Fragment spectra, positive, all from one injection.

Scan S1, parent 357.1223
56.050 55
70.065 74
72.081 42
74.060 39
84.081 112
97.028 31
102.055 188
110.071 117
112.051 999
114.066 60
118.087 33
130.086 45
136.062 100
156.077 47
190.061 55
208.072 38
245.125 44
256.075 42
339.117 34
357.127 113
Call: [M]+ of C14H21N4O5S; best candidate, uncertain: C[S+](CCC(N)C(=O)O)CC1=CC(O)C(n2ccc(N)nc2=O)O1. tR 0.3 min.
Fragment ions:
56.050 = C3H6N+
70.065 = C4H8N+
72.081 = C4H10N+
84.081 = C5H10N+
102.055 = C4H8NO2+
110.071 = C5H8N3+
112.051 = C4H6N3O+
114.066 = C4H8N3O+
130.086 = C6H12NO2+
156.077 = C6H10N3O2+
190.061 = C9H8N3O2+ (C5H13NO3S lost)
245.125 = C9H17N4O4+ (C5H4OS lost)
256.075 = C10H14N3O3S+ (C4H7NO2 lost)
357.127 = precursor
Structure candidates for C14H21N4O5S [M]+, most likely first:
C[S+](CCC(N)C(=O)O)CC1=CC(O)C(n2ccc(N)nc2=O)O1 (0.65)
something else (0.35)

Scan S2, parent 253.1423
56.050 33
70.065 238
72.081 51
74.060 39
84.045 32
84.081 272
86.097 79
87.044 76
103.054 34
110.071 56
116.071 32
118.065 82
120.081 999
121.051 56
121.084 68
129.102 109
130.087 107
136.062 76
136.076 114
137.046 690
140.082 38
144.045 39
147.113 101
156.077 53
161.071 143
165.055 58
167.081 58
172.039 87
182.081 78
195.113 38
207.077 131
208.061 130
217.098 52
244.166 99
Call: Small ions: 156.077 C6H10N3O2+, 147.113 C6H15N2O2+, 137.046 C5H5N4O+, 130.087 C6H12NO2+, 129.102 C6H13N2O+, 120.081 C8H10N+, 118.065 C8H8N+, 110.071 C5H8N3+, 87.044 C4H7O2+, 86.097 C5H12N+, 84.081 C5H10N+, 72.081 C4H10N+, 70.065 C4H8N+. tR 0.4 min.

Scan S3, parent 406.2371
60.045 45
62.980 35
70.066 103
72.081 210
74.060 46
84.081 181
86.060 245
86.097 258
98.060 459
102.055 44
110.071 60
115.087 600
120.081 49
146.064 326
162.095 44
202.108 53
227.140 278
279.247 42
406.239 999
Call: Tentative formulas, best first: C18H36N3O5S+ 0.26. Small ions: 120.081 C8H10N+, 115.087 C5H11N2O+, 102.055 C4H8NO2+, 98.060 C5H8NO+, 86.097 C5H12N+, 86.060 C4H8NO+, 84.081 C5H10N+, 74.060 C3H8NO+, 72.081 C4H10N+, 70.066 C4H8N+, 60.045 C2H6NO+. tR 0.7 min.

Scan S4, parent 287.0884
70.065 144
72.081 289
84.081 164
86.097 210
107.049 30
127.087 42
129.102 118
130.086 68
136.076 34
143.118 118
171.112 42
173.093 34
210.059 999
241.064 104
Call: Tentative formulas, best first: C12H19N2O2S2+ 0.32. Small ions: 130.086 C6H12NO2+, 129.102 C6H13N2O+, 86.097 C5H12N+, 84.081 C5H10N+, 72.081 C4H10N+, 70.065 C4H8N+. tR 1.0 min.

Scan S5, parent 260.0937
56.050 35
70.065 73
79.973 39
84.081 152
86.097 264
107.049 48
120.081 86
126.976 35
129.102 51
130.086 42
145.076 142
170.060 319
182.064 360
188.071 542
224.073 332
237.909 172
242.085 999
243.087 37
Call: Ion formula probably C11H18NO4S+. tR 1.4 min.
Fragment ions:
70.065 = C4H8N+ (C7H10O4S lost)
84.081 = C5H10N+ (C6H8O4S lost)
86.097 = C5H12N+ (C6H6O4S lost)
107.049 = C7H7O+ (C4H11NO3S lost)
120.081 = C8H10N+ (C3H8O4S lost)
130.086 = C6H12NO2+ (C5H6O2S lost)
170.060 = C11H8NO+ (H10O3S lost)
182.064 = C9H12NOS+ (C2H6O3 lost)
188.071 = C11H10NO2+ (H8O2S lost)
224.073 = C11H14NO2S+ (2 H2O lost)
242.085 = C11H16NO3S+ (H2O lost)

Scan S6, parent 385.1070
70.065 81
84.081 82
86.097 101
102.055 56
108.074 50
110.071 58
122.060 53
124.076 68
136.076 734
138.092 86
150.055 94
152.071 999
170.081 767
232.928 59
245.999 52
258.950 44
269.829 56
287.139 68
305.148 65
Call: Tentative formulas, best first: C16H21N2O7S+ 0.35. Small ions: 170.081 C8H12NO3+, 152.071 C8H10NO2+, 138.092 C8H12NO+, 136.076 C8H10NO+, 124.076 C7H10NO+, 110.071 C5H8N3+, 102.055 C4H8NO2+, 86.097 C5H12N+, 84.081 C5H10N+, 70.065 C4H8N+. tR 1.5 min.

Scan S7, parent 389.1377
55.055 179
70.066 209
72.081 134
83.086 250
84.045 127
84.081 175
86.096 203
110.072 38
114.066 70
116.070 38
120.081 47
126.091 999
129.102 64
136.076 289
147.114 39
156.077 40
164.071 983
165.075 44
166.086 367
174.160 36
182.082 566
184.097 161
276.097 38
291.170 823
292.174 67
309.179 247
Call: Tentative formulas, best first: C16H25N2O7S+ 0.24. Small ions: 136.076 C8H10NO+, 129.102 C6H13N2O+, 126.091 C7H12NO+, 86.096 C5H12N+, 84.081 C5H10N+, 84.045 C4H6NO+, 83.086 C6H11+, 72.081 C4H10N+, 70.066 C4H8N+, 55.055 C4H7+. tR 2.0 min.

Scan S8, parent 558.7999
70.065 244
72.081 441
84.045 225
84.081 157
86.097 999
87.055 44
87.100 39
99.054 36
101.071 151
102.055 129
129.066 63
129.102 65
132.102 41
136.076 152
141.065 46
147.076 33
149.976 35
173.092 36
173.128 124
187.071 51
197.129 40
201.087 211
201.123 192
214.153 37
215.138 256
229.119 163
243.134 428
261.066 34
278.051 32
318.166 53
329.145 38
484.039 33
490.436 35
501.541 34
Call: Small ions: 136.076 C8H10NO+, 129.102 C6H13N2O+, 129.066 C5H9N2O2+, 102.055 C4H8NO2+, 101.071 C4H9N2O+, 86.097 C5H12N+, 84.081 C5H10N+, 84.045 C4H6NO+, 72.081 C4H10N+, 70.065 C4H8N+. tR 2.4 min.

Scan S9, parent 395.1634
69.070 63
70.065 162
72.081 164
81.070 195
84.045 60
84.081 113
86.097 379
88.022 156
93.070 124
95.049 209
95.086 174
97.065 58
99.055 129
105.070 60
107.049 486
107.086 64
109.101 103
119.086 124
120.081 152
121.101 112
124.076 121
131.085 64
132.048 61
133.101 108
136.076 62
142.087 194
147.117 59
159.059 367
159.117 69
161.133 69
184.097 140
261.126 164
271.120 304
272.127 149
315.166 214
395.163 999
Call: Ion formula probably C19H27N2O5S+. tR 3.2 min.
Fragment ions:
69.070 = C5H9+
70.065 = C4H8N+
72.081 = C4H10N+
81.070 = C6H9+
84.045 = C4H6NO+
84.081 = C5H10N+
86.097 = C5H12N+
88.022 = C3H6NS+
93.070 = C7H9+
95.049 = C6H7O+
95.086 = C7H11+
97.065 = C6H9O+
99.055 = C4H7N2O+
105.070 = C8H9+
107.049 = C7H7O+
107.086 = C8H11+
109.101 = C8H13+
119.086 = C9H11+
120.081 = C8H10N+
121.101 = C9H13+
124.076 = C7H10NO+
131.085 = C10H11+
132.048 = C5H10NOS+
133.101 = C10H13+
136.076 = C8H10NO+
142.087 = C7H12NO2+
147.117 = C11H15+
159.059 = C6H11N2OS+
159.117 = C12H15+
161.133 = C12H17+
184.097 = C9H14NO3+
261.126 = C11H21N2O3S+ (C8H6O2 lost)
271.120 = C16H17NO3+•
395.163 = precursor

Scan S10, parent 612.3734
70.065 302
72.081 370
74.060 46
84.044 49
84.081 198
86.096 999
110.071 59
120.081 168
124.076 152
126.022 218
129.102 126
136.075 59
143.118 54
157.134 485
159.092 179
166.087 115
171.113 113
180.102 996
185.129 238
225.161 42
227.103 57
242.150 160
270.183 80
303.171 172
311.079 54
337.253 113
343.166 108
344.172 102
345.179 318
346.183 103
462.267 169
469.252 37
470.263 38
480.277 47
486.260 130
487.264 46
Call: Small ions: 171.113 C8H15N2O2+, 159.092 C10H11N2+, 157.134 C8H17N2O+, 124.076 C7H10NO+, 120.081 C8H10N+, 86.096 C5H12N+, 84.081 C5H10N+, 72.081 C4H10N+, 70.065 C4H8N+. tR 3.5 min.

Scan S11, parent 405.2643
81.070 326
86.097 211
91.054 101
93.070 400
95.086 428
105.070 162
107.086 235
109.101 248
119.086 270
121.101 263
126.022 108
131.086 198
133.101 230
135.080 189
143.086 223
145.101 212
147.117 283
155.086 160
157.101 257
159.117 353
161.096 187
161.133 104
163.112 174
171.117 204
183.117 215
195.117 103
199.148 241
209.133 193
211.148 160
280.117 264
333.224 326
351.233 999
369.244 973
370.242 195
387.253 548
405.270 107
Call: Neutral losses: H2O to 387.253, 2 H2O to 369.244, 3 H2O to 351.233. Small ions: 171.117 C13H15+, 163.112 C11H15O+, 161.133 C12H17+, 159.117 C12H15+, 157.101 C12H13+, 155.086 C12H11+, 147.117 C11H15+, 145.101 C11H13+, 143.086 C11H11+, 133.101 C10H13+, 131.086 C10H11+, 121.101 C9H13+, 119.086 C9H11+, 109.101 C8H13+, 107.086 C8H11+, 105.070 C8H9+, 95.086 C7H11+, 93.070 C7H9+, 91.054 C7H7+, 86.097 C5H12N+, 81.070 C6H9+. tR 3.7 min.

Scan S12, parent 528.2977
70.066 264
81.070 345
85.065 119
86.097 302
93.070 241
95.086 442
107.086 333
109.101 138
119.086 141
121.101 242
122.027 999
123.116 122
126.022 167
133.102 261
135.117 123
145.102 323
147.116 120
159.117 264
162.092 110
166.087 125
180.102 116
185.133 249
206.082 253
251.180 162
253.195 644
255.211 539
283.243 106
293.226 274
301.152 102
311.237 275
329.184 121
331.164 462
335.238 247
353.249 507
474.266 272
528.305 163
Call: Ion C27H46NO7S+, likely [M+H]+ of C27H45NO7S; structure open. tR 4.1 min.
Fragment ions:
70.066 = C4H8N+
81.070 = C6H9+
85.065 = C5H9O+
86.097 = C5H12N+
93.070 = C7H9+
95.086 = C7H11+
107.086 = C8H11+
109.101 = C8H13+
119.086 = C9H11+
121.101 = C9H13+
122.027 = C3H8NO2S+
123.116 = C9H15+
126.022 = C2H8NO3S+
133.102 = C10H13+
135.117 = C10H15+
145.102 = C11H13+
147.116 = C11H15+
159.117 = C12H15+
162.092 = C10H12NO+
166.087 = C9H12NO2+
180.102 = C10H14NO2+
185.133 = C14H17+
206.082 = C11H12NO3+
251.180 = C19H23+
253.195 = C19H25+
255.211 = C19H27+
283.243 = C21H31+
301.152 = C14H23NO6+•
311.237 = C22H31O+
329.184 = C16H27NO6+•
331.164 = C15H25NO7+•
335.238 = C24H31O+ (C3H15NO6S lost)
353.249 = C24H33O2+ (C3H13NO5S lost)
474.266 = C27H40NO4S+ (3 H2O lost)
528.305 = precursor

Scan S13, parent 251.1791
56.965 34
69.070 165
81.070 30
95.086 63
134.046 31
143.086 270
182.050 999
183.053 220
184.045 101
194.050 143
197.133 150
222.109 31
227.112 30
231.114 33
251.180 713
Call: Ion formula probably C19H23+. Possibly formed in the source. tR 4.2 min.

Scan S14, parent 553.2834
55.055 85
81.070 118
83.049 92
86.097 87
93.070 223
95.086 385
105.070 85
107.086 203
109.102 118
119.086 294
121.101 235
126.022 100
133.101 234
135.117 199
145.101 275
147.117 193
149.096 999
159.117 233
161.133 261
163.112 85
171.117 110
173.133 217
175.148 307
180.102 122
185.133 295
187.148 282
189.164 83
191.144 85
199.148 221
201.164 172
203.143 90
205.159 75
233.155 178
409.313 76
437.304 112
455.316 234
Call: Ion formula probably C27H46NaO8S+. This ion alone may not settle the call. tR 4.2 min.
Fragment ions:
55.055 = C4H7+
81.070 = C6H9+
83.049 = C5H7O+
93.070 = C7H9+
95.086 = C7H11+
105.070 = C8H9+
107.086 = C8H11+
109.102 = C8H13+
119.086 = C9H11+
121.101 = C9H13+
133.101 = C10H13+
135.117 = C10H15+
145.101 = C11H13+
147.117 = C11H15+
149.096 = C10H13O+
159.117 = C12H15+
161.133 = C12H17+
163.112 = C11H15O+
171.117 = C13H15+
173.133 = C13H17+
175.148 = C13H19+
185.133 = C14H17+
187.148 = C14H19+
189.164 = C14H21+
191.144 = C13H19O+
199.148 = C15H19+
201.164 = C15H21+
203.143 = C14H19O+
205.159 = C14H21O+
437.304 = C24H46NaO3S+ (C3O5 lost)

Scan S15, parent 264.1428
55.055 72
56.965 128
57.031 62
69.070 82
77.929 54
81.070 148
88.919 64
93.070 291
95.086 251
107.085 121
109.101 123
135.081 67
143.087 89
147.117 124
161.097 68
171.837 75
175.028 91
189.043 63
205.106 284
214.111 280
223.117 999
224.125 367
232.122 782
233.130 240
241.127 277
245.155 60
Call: Small ions: 147.117 C11H15+, 135.081 C9H11O+, 109.101 C8H13+, 107.085 C8H11+, 95.086 C7H11+, 93.070 C7H9+, 81.070 C6H9+, 69.070 C5H9+, 55.055 C4H7+. tR 4.3 min.

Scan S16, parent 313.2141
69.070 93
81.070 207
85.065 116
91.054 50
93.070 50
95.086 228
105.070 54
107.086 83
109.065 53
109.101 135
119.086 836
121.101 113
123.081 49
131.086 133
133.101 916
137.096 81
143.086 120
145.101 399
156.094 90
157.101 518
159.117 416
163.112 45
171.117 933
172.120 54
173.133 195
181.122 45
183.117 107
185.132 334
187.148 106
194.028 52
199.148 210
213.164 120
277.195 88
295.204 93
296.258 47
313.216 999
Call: Ion formula probably C21H29O2+. tR 4.5 min.
Fragment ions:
69.070 = C5H9+
81.070 = C6H9+
85.065 = C5H9O+
91.054 = C7H7+
93.070 = C7H9+
95.086 = C7H11+
105.070 = C8H9+
107.086 = C8H11+
109.065 = C7H9O+
109.101 = C8H13+
119.086 = C9H11+ (C12H18O2 lost)
121.101 = C9H13+ (C12H16O2 lost)
123.081 = C8H11O+ (C13H18O lost)
131.086 = C10H11+ (C11H18O2 lost)
133.101 = C10H13+ (C11H16O2 lost)
137.096 = C9H13O+ (C12H16O lost)
143.086 = C11H11+ (C10H18O2 lost)
145.101 = C11H13+ (C10H16O2 lost)
157.101 = C12H13+ (C9H16O2 lost)
159.117 = C12H15+ (C9H14O2 lost)
163.112 = C11H15O+ (C10H14O lost)
171.117 = C13H15+ (C8H14O2 lost)
173.133 = C13H17+ (C8H12O2 lost)
181.122 = C11H17O2+ (C10H12 lost)
183.117 = C14H15+ (C7H14O2 lost)
185.132 = C14H17+ (C7H12O2 lost)
187.148 = C14H19+ (C7H10O2 lost)
199.148 = C15H19+ (C6H10O2 lost)
213.164 = C16H21+ (C5H8O2 lost)
277.195 = C21H25+ (2 H2O lost)
313.216 = precursor
